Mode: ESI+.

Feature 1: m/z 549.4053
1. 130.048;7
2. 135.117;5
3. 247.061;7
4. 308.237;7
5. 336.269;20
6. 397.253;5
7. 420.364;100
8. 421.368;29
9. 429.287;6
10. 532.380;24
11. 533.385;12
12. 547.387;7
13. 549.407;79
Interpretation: Losses from the precursor: NH3 to 532.380, C5H7NO3 to 420.364. Fragments with one fitting formula: 135.117 C10H15+. No formula scored well. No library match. Elutes at 428 s.

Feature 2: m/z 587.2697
1. 127.039;29 = C6H7O3+
2. 135.043;9 = C8H7O2+
3. 135.116;78 = C10H15+
4. 136.120;9
5. 147.043;7 = C9H7O2+
6. 153.054;13 = C8H9O3+
7. 165.053;8 = C9H9O3+
8. 175.111;23 = C12H15O+
9. 203.106;100 = C13H15O2+
10. 204.109;13
11. 221.117;50 = C13H17O3+
12. 222.121;7
13. 260.236;8
14. 447.301;15
Interpretation: Ion formula probably C28H43O13+. Estimated probability 0.83. Elutes at 342 s.

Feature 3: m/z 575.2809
1. 147.044;4
2. 199.109;5 = C12H16NaO+
3. 203.051;22 = C6H12NaO6+
4. 339.180;5 = C18H27O6+
5. 353.158;5
6. 355.172;100
7. 356.178;14
8. 357.188;67
9. 358.193;8
10. 423.163;20
11. 424.166;6
12. 559.283;4
13. 575.282;54 = C29H44NaO10+ (precursor)
Interpretation: Ion formula probably C29H44NaO10+. Estimated probability 0.80. Elutes at 366 s.

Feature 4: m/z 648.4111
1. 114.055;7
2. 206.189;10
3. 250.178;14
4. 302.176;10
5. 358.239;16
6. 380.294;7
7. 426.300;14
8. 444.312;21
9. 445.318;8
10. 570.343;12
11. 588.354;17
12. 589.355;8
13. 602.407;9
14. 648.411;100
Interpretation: Losses from the precursor: CH2O2 to 602.407. Fragments with one fitting formula: 114.055 C5H8NO2+. Tentative formulas, best first: C36H58NO9+ 0.30. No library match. Elutes at 358 s.

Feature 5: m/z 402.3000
1. 105.069;18 = C8H9+
2. 116.070;30 = C5H10NO2+
3. 121.064;67 = C8H9O+
4. 147.115;31 = C11H15+
5. 157.100;15 = C12H13+
6. 161.133;21 = C12H17+
7. 163.112;22 = C11H15O+
8. 175.146;18
9. 208.133;12 = C12H18NO2+
10. 216.173;40 = C15H22N+
11. 269.225;12 = C20H29+
12. 284.237;100 = C20H30N+
13. 285.242;17
14. 400.318;12
Interpretation: Ion formula probably C25H40NO3+. Estimated probability 0.79. Elutes at 388 s.

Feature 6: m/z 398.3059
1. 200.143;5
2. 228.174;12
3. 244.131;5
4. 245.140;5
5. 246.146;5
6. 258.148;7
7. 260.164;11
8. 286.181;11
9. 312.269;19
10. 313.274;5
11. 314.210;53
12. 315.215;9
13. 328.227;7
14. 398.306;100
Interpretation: Tentative formulas, best first: C26H40NO2+ 0.73. If C26H40NO2+: main product ions: 328.227 C21H30NO2+, 314.210 C20H28NO2+, 312.269 C22H34N+, 286.181 C18H24NO2+, 260.164 C16H22NO2+, 258.148 C16H20NO2+, 246.146 C15H20NO2+, 244.131 C15H18NO2+, 228.174 C16H22N+, 200.143 C14H18N+. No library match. Elutes at 394 s.

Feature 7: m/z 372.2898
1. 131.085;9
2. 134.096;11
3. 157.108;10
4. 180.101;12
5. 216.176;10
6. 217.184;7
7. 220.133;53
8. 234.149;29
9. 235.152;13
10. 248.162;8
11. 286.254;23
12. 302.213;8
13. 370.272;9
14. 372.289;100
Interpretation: Tentative formulas, best first: C24H38NO2+ 0.72. Top candidate: [M+H]+ of C24H37NO2. If C24H38NO2+: assigned ions: 286.254 C20H32N+, 248.162 C15H22NO2+, 234.149 C14H20NO2+, 220.133 C13H18NO2+, 216.176 C15H22N+, 180.101 C10H14NO2+, 134.096 C9H12N+, 131.085 C10H11+. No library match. Elutes at 371 s.

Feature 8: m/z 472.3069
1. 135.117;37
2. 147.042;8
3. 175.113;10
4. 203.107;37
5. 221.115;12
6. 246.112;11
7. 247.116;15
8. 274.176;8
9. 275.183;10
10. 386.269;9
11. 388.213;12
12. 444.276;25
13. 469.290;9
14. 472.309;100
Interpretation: Losses from the precursor: C2H4 to 444.276. Fragments with one fitting formula: 135.117 C10H15+. No formula scored well. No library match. Elutes at 366 s.

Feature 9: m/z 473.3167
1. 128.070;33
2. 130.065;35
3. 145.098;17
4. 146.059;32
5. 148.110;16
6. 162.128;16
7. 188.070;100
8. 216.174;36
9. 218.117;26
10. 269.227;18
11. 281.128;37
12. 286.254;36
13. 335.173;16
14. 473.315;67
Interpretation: Fragments with one fitting formula: 162.128 C11H16N+, 130.065 C9H8N+. No formula scored well. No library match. Elutes at 394 s.

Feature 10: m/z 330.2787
1. 107.073;13
2. 108.080;8 = C7H10N+
3. 134.096;6 = C9H12N+
4. 137.058;6
5. 138.092;8 = C8H12NO+
6. 146.094;8
7. 151.098;6
8. 178.122;46 = C11H16NO+
9. 190.121;7 = C12H16NO+
10. 192.137;7 = C12H18NO+
11. 246.184;11 = C16H24NO+ (C6H12 lost)
12. 262.213;7
13. 328.263;17
14. 330.278;100 = C22H36NO+ (precursor)
Interpretation: Likely formula C22H35NO ([M+H]+, ion C22H36NO+). Estimated probability 0.77. Elutes at 366 s.

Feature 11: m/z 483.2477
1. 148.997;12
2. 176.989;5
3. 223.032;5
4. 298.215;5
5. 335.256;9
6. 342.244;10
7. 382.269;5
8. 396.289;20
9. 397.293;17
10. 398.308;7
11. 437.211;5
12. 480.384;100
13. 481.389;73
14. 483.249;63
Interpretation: Composition C23H41NaO7P+; not identified further. A better scan would help confirm this. Elutes at 427 s.

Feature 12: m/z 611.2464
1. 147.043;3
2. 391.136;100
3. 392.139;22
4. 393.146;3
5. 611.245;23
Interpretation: Ion formula probably C31H40NaO11+. This ion alone may not settle the call. Estimated probability 0.82. Elutes at 373 s.

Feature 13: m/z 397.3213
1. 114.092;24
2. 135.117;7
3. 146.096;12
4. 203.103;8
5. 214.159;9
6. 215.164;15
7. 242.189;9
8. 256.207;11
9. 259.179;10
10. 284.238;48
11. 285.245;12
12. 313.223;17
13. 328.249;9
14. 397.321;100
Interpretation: Fragments with one fitting formula: 146.096 C10H12N+, 135.117 C10H15+, 114.092 C6H12NO+. No formula scored well. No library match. Elutes at 357 s.

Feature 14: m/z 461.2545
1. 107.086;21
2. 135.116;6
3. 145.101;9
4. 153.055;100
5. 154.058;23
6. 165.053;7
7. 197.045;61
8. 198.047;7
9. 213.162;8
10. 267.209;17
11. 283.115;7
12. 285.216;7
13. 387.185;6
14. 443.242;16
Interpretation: Losses from the precursor: H2O to 443.242. Fragments with one fitting formula: 145.101 C11H13+, 135.116 C10H15+, 107.086 C8H11+. No formula scored well. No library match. Elutes at 397 s.

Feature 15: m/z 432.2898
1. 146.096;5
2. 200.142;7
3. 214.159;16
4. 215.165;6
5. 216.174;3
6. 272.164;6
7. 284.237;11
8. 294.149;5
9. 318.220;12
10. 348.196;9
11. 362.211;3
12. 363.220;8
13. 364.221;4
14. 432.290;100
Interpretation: Fragments with one fitting formula: 146.096 C10H12N+. No formula scored well. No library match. Elutes at 402 s.

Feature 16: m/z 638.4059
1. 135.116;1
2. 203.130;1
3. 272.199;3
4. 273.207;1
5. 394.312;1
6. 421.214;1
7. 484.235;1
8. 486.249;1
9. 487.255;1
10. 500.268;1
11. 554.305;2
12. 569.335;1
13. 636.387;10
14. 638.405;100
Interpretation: Fragments with one fitting formula: 135.116 C10H15+. Tentative formulas, best first: C38H56NO7+ 0.14. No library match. Elutes at 407 s.

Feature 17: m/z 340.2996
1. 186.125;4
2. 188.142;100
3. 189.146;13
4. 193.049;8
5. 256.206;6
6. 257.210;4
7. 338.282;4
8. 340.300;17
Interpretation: Tentative formulas, best first: C24H38N+ 0.64. If C24H38N+: fragment formulas: 256.206 C18H26N+, 188.142 C13H18N+. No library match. Elutes at 409 s.

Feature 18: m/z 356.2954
1. 147.043;6
2. 188.144;5 = C13H18N+
3. 203.033;47
4. 204.036;4
5. 218.153;16 = C14H20NO+
6. 228.175;5 = C16H22N+
7. 242.191;5 = C17H24N+
8. 244.169;18 = C16H22NO+
9. 258.184;5 = C17H24NO+ (C7H14 lost)
10. 272.201;51 = C18H26NO+ (C6H12 lost)
11. 273.204;9
12. 286.215;12 = C19H28NO+ (C5H10 lost)
13. 287.225;5
14. 356.295;100 = C24H38NO+ (precursor)
Interpretation: Ion formula probably C24H38NO+. Possibly formed in the source. Estimated probability 0.61. Elutes at 385 s.

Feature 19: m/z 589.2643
1. 93.069;6 = C7H9+
2. 127.039;20 = C6H7O3+
3. 135.043;6 = C8H7O2+
4. 135.116;68 = C10H15+
5. 136.119;6
6. 147.043;100 = C9H7O2+
7. 148.047;9
8. 153.054;5 = C8H9O3+
9. 165.054;9 = C9H9O3+
10. 175.112;13 = C12H15O+
11. 203.106;61 = C13H15O2+
12. 204.109;10
13. 221.116;29 = C13H17O3+
14. 291.086;9 = C15H15O6+
Interpretation: Ion formula probably C31H41O11+. Estimated probability 0.84. Elutes at 373 s.

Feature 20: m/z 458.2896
1. 69.070;11 = C5H9+
2. 93.070;12 = C7H9+
3. 127.039;22 = C6H7O3+
4. 135.045;12 = C8H7O2+
5. 135.117;100 = C10H15+
6. 136.119;12
7. 147.115;12 = C11H15+
8. 153.053;14 = C8H9O3+
9. 165.054;12 = C9H9O3+
10. 167.070;17 = C9H11O3+
11. 175.111;23 = C12H15O+
12. 203.106;86 = C13H15O2+
13. 221.116;46 = C13H17O3+
14. 458.289;30 = C27H40NO5+ (precursor)
Interpretation: Ion formula probably C27H40NO5+. Estimated probability 0.84. Elutes at 348 s.

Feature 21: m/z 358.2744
1. 131.083;18
2. 145.099;16
3. 157.099;12 = C12H13+
4. 158.096;13 = C11H12N+
5. 166.086;100 = C9H12NO2+
6. 204.101;17 = C12H14NO2+
7. 218.116;28 = C13H16NO2+
8. 220.130;24
9. 228.174;14 = C16H22N+
10. 242.191;20
11. 272.164;48 = C17H22NO2+ (C6H14 lost)
12. 274.174;13
13. 356.258;60
14. 358.272;30 = C23H36NO2+ (precursor)
Interpretation: Ion formula probably C23H36NO2+. Estimated probability 0.54. Elutes at 356 s.

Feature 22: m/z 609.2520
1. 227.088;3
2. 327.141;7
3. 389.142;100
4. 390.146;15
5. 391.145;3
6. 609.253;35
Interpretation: Ion formula probably C28H42NaO13+. This ion alone may not settle the call. Estimated probability 0.82. Elutes at 342 s.

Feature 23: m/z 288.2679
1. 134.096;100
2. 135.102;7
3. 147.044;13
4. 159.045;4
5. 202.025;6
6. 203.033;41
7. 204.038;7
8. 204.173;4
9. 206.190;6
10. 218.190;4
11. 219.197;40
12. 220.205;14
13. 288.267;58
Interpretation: Losses from the precursor: C5H8 to 220.205. Fragments with one fitting formula: 134.096 C9H12N+. No formula scored well. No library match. Elutes at 347 s.

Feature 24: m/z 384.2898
1. 131.084;16 = C10H11+
2. 133.102;10 = C10H13+
3. 157.102;10 = C12H13+
4. 186.129;13
5. 201.164;27 = C15H21+
6. 219.124;10
7. 232.133;100 = C14H18NO2+
8. 233.135;19
9. 246.149;72 = C15H20NO2+
10. 247.153;17
11. 270.220;17 = C19H28N+
12. 300.195;15 = C19H26NO2+ (C6H12 lost)
13. 315.215;10
14. 384.290;74 = C25H38NO2+ (precursor)
Interpretation: Ion formula probably C25H38NO2+. Estimated probability 0.53. Elutes at 400 s.

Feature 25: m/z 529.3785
1. 133.100;3 = C10H13+
2. 147.043;33 = C9H7O2+
3. 148.047;3
4. 218.117;40 = C13H16NO2+
5. 219.116;6 = C17H15+
6. 228.175;4 = C16H22N+
7. 312.267;25 = C22H34N+
8. 313.271;7
9. 391.239;3 = C25H31N2O2+
10. 392.246;3
11. 405.306;4
12. 445.283;9 = C29H37N2O2+ (C6H12 lost)
13. 446.284;3
14. 529.378;100 = C35H49N2O2+ (precursor)
Interpretation: Ion formula probably C35H49N2O2+. Estimated probability 0.52. Elutes at 403 s.

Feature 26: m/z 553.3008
1. 107.085;8 = C8H11+
2. 109.101;9 = C8H13+
3. 127.041;18
4. 135.116;99 = C10H15+
5. 136.120;15
6. 153.054;10 = C8H9O3+
7. 153.126;100 = C10H17O+
8. 154.132;9
9. 175.113;10
10. 179.070;10 = C10H11O3+
11. 203.105;66 = C13H15O2+
12. 204.109;10
13. 221.117;64 = C13H17O3+
14. 222.121;7
Interpretation: Ion formula probably C29H45O10+. This ion alone may not settle the call. Estimated probability 0.78. Elutes at 367 s.

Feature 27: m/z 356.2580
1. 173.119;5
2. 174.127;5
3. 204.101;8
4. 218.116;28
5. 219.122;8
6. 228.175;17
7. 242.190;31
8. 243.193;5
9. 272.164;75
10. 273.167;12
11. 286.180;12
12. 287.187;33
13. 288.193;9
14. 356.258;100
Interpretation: Tentative formulas, best first: C23H34NO2+ 0.76. Top candidate: [M+H]+ of C23H33NO2. If C23H34NO2+: fragment formulas: 286.180 C18H24NO2+, 272.164 C17H22NO2+, 242.190 C17H24N+, 228.175 C16H22N+, 218.116 C13H16NO2+, 204.101 C12H14NO2+, 174.127 C12H16N+. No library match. Elutes at 358 s.

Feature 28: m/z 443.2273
1. 93.070;18 = C7H9+
2. 107.086;10 = C8H11+
3. 127.039;20 = C6H7O3+
4. 135.044;21 = C8H7O2+
5. 135.116;100 = C10H15+
6. 136.122;11
7. 147.044;10 = C9H7O2+
8. 147.115;9 = C11H15+
9. 153.055;12 = C8H9O3+
10. 165.054;16 = C9H9O3+
11. 175.112;23 = C12H15O+
12. 203.106;95 = C13H15O2+
13. 204.109;13
14. 221.116;39 = C13H17O3+
Interpretation: Ion formula probably C22H35O9+. Estimated probability 0.65. Elutes at 334 s.

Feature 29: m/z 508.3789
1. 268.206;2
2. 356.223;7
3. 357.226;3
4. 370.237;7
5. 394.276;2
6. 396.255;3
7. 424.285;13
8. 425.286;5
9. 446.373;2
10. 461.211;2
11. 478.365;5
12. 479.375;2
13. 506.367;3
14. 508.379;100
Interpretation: Losses from the precursor: CH2O to 478.365. Tentative formulas, best first: C33H50NO3+ 0.54. Top candidate: [M+H]+ of C33H49NO3. If C33H50NO3+: fragments: 478.365 C32H48NO2+, 424.285 C27H38NO3+, 396.255 C25H34NO3+, 394.276 C26H36NO2+, 370.237 C23H32NO3+, 356.223 C22H30NO3+, 268.206 C19H26N+. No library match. Elutes at 451 s.

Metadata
Source given for the study: food metagenome
Mass spectrometer: maXis
Preparation in this study: Standard ethanol extraction of food; C18 reversed-phase UHPLC, Bruker maXis Impact QTOF, positive polarity LC-MS/MS.
Sample: method: C18 UHPLC, positive mode, maXis Impact; extract: ethanol; material: Lemon_peel
Study: GFOP - Food - plate26 fruit/veg mixed
Keywords: GFOP, food, fruit, mixed foods
